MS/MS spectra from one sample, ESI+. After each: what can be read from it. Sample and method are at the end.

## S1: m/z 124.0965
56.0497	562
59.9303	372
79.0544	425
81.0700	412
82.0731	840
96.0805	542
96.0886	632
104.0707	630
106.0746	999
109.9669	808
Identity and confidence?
Ion formula probably C4H14NO3+. A better scan would help confirm this. Retention time: 15.2 min.

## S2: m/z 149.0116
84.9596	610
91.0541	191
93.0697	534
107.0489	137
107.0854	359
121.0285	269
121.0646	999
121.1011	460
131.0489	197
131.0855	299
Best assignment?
No annotation. Retention time: 15.3 min.

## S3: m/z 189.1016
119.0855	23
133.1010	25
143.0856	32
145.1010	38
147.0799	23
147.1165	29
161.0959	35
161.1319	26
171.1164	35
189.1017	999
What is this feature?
Ion formula probably C11H13N2O+. Retention time: 15.3 min.

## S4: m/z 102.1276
56.0495	6
58.0652	48	C3H8N+ loss of C3H8
72.0806	15	C4H10N+ loss of C2H6
74.0599	28
74.0963	104	C4H12N+ loss of C2H4
102.1275	999	C6H16N+ precursor
What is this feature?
[M+H]+ of C6H15N; best candidate, uncertain: Triethylamine, CCN(CC)CC. Class: Organonitrogen compounds. Retention time: 15.3 min.
Chance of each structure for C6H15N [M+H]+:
0.69 Triethylamine, CCN(CC)CC
0.05 hexylamine, CCCCCCN
0.26 other

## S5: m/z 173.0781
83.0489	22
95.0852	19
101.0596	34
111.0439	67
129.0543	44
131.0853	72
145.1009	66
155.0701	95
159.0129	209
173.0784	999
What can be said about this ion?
Low-mass fragments fit 129.0543 C6H9O3+, 101.0596 C5H9O2+. Retention time: 15.3 min.

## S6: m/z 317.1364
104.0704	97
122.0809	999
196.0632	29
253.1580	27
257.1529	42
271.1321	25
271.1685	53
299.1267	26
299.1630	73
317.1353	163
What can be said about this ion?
Ion formula probably C16H22NaO5+. This ion alone may not settle the call. Much of the strong signal is not assigned to this ion. Retention time: 15.3 min.

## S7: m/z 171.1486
57.0699	47	C4H9+
72.0443	174	C3H6NO+ loss of C6H13N
73.0282	39
83.0853	49	C6H11+ loss of C3H8N2O
89.0708	415	C3H9N2O+ loss of C6H10
125.0958	47	C8H13O+ loss of CH6N2
143.0851	58
153.0906	44
156.0933	41
171.1489	999	C9H19N2O+ precursor
Which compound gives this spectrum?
Tentatively 3-Cyclohexyl-1,1-dimethylurea, CN(C)C(=O)NC1CCCCC1 or a related isomer (C9H18N2O, [M+H]+). Retention time: 15.4 min.
Chance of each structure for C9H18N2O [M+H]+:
0.37 3-Cyclohexyl-1,1-dimethylurea, CN(C)C(=O)NC1CCCCC1
0.63 other

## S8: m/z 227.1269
89.0595	292	C4H9O2+
90.9765	106
93.0698	187	C7H9+
121.0646	999	C8H9O+
121.1010	60	C9H13+
165.0907	117	C10H13O2+ loss of C2H6O2
185.0960	46
199.1114	72
209.1169	72	C12H17O3+ loss of H2O
209.1323	48
Identity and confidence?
[M+H]+ of C12H18O4; best candidate, uncertain: 2-[2-(2-phenoxyethoxy)ethoxy]ethanol, OCCOCCOCCOc1ccccc1. Retention time: 15.4 min.
Chance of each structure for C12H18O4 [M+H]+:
0.59 2-[2-(2-phenoxyethoxy)ethoxy]ethanol, OCCOCCOCCOc1ccccc1
0.05 2-[1-(2-phenoxyethoxy)ethoxy]ethanol, CC(OCCO)OCCOc1ccccc1
0.36 other

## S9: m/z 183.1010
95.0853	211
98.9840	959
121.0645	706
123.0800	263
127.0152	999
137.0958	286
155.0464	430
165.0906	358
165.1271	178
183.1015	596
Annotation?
Likely formula C10H14O3 ([M+H]+, ion C10H15O3+). Retention time: 15.4 min.

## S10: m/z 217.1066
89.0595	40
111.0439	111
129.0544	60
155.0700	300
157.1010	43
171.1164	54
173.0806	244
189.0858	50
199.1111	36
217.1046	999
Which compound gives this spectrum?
Low-mass fragments fit 173.0806 C8H13O4+, 155.0700 C8H11O3+, 129.0544 C6H9O3+, 111.0439 C6H7O2+, 89.0595 C4H9O2+. Retention time: 15.4 min.

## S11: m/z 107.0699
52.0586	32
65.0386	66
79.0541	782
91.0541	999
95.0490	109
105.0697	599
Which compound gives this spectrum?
Ion formula C4H11O3+; adduct and structure open. A better scan would help confirm this. Retention time: 15.4 min.

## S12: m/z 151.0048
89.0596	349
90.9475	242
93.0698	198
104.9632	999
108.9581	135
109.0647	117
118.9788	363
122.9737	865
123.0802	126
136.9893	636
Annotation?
Reads as inorganic or metal-containing ion. Retention time: 15.4 min.

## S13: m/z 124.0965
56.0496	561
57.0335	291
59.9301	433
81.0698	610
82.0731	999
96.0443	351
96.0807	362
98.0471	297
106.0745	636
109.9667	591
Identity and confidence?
Ion formula probably C4H14NO3+. A better scan would help confirm this. Retention time: 15.4 min.

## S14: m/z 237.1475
107.0853	68	C8H11+
159.1165	134	C12H15+ loss of C2H6O3
173.1325	78	C13H17+ loss of CH2O2 + H2O
177.0908	67	C11H13O2+ loss of C3H8O
177.1271	154	C12H17O+ loss of C2H4O2
181.0855	72	C10H13O3+ loss of C4H8
191.1062	87	C12H15O2+ loss of C2H6O
191.1426	128	C13H19O+ loss of CH2O2
219.1375	252	C14H19O2+ loss of H2O
237.1479	999	C14H21O3+ precursor
What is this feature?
Likely formula C14H20O3 ([M+H]+, ion C14H21O3+). Retention time: 15.4 min.

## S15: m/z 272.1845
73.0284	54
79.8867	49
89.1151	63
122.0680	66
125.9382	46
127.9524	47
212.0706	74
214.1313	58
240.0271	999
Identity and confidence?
Ion formula probably C14H26NO4+. A better scan would help confirm this. Much of the strong signal is not assigned to this ion. Retention time: 15.4 min.

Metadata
Instrument: Q Exactive HF
Preparation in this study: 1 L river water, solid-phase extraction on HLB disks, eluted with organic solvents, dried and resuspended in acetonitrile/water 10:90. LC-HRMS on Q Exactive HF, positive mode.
Setting: river, Luxembourg monitoring
Extract: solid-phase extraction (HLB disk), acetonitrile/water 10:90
Material: river surface water
Method: LC-HRMS Q Exactive HF, positive mode
Dataset: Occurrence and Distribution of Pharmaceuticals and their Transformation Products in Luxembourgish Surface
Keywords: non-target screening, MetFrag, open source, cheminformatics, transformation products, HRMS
